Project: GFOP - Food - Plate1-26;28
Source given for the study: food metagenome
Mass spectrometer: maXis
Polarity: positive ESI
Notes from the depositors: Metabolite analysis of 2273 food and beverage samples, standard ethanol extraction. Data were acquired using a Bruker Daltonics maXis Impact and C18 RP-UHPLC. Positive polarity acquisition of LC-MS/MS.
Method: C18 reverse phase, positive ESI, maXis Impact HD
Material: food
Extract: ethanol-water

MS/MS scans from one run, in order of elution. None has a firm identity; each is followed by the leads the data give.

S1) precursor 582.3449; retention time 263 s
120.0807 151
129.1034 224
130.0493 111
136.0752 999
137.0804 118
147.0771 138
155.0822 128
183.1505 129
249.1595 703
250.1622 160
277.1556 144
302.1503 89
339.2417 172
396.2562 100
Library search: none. Formula: undetermined. Fragments with one fitting formula: 155.0822 C7H11N2O2+, 147.0771 C5H11N2O3+, 120.0807 C8H10N+.

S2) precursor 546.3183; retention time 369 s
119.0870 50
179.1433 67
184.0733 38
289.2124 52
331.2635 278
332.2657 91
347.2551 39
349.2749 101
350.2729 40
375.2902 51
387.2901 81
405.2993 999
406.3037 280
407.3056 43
The ion is C27H49NO8P+.

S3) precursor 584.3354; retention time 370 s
104.1074 134 C5H14NO+
184.0738 999
405.3001 59 C25H41O4+ (C5H10NO4P lost)
428.2869 46
525.2582 110
558.0189 119
566.3236 312 C30H49NO7P+ (H2O lost)
567.3293 62
568.3016 80
Ion C30H51NO8P+, likely [M+H]+ of C30H50NO8P; structure open. Estimated probability 0.91.

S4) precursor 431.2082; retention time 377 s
91.0558 65
107.0850 218 C8H11+
111.0419 57
119.0854 999 C9H11+
120.0874 151
129.0562 71
133.0639 376
134.0656 40
135.0798 901 C9H11O+
136.0823 79
184.0752 86
281.1407 63
Tentative composition C24H31O7+. A better scan would help confirm this. Estimated probability 0.76.

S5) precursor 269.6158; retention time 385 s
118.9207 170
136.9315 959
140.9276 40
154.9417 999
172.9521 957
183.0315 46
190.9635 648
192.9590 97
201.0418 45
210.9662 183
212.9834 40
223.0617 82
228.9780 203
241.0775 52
Reads as inorganic or metal-containing ion. Estimated probability 0.80.

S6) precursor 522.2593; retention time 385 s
120.9657 621
164.0080 625 C2H8NNaO4P+
184.0734 555
185.0773 179
341.1788 326
359.2576 999 C21H36NaO3+ (C4H6NO4P lost)
360.2633 194
381.2419 594
477.1725 862
478.1778 223
479.2168 794 C23H37NaO7P+ (C2H5N lost)
480.2178 305
495.1829 393
496.1823 179
The ion is C25H42NNaO7P+. A better scan would help confirm this. Estimated probability 0.91.

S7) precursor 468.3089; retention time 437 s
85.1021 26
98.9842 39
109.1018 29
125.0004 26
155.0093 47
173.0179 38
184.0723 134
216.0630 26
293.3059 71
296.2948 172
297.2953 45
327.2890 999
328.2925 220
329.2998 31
The ion is C22H47NO7P+.

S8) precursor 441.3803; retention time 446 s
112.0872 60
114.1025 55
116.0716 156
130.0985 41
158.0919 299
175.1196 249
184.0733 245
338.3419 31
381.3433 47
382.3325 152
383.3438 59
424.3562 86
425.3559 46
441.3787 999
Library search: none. Formula: undetermined. Fragments with one fitting formula: 114.1025 C5H12N3+, 112.0872 C5H10N3+.

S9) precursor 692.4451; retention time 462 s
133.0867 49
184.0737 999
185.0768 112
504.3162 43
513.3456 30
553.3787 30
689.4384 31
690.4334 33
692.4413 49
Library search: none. Formula candidates: C35H63N3NaO9+ (score 0.41, explains 93%).

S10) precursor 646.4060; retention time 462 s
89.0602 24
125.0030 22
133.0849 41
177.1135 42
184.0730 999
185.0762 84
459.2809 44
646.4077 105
Tentative composition C33H61NO9P+.

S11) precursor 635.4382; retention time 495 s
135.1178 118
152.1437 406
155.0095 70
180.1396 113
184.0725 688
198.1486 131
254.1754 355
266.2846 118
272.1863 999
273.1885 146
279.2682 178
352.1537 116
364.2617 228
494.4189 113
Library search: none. Formula: undetermined. Mass differences fit C2H8NO4P to 494.4189. Fragments with one fitting formula: 152.1437 C10H18N+.

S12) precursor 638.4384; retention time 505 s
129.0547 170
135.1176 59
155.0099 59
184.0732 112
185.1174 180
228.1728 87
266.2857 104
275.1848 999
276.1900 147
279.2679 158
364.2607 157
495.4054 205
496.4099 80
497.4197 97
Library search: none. Formula: undetermined. Fragments with one fitting formula: 135.1176 C10H15+, 129.0547 C6H9O3+.

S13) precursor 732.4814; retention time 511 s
137.0596 164 C8H9O2+
184.0730 191
231.1731 56
249.1850 144 C16H25O2+
277.1796 999 C17H25O3+
278.1836 144
279.2683 125 C19H35O+
351.2167 457 C20H31O5+
352.2195 82
369.2267 165
431.1810 78
573.4507 61 C36H61O5+ (C2H10NO5P lost)
591.4622 71 C36H63O6+ (C2H8NO4P lost)
732.4827 57 C38H71NO10P+ precursor
Tentative composition C38H71NO10P+. Estimated probability 0.76.

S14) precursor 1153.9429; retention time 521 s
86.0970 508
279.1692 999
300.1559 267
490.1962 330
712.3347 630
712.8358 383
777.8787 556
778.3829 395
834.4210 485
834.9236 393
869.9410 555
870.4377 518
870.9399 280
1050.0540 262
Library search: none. Formula: undetermined. Fragments with one fitting formula: 86.0970 C5H12N+.

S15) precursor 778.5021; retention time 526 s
107.0864 50 C8H11+
135.1173 46 C10H15+
159.1181 45 C12H15+
184.0731 647
261.2208 73
269.1730 57
317.2508 77
328.2644 50 C22H34NO+
335.2585 205 C21H35O3+
336.2613 43
533.2874 60 C26H46O9P+
619.4722 999
620.4747 495
621.4778 110
Ion C43H73NO9P+, likely [M+H]+ of C43H72NO9P; structure open. Estimated probability 0.71.
